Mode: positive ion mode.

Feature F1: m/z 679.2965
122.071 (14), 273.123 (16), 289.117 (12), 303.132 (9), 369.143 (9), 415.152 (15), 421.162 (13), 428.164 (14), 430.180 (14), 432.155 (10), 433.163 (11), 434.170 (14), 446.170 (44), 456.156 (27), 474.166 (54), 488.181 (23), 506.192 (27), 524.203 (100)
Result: Low-mass fragments fit 122.071 C6H8N3+. Retention 557 s.

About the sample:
Source given for the study: environmental samples
Acquired on: Q Exactive
Preparation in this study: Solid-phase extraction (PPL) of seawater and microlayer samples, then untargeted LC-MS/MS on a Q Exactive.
Material: dissolved organic matter
Extract: solid-phase extraction (PPL)
Setting: seaspray mesocosm
Project: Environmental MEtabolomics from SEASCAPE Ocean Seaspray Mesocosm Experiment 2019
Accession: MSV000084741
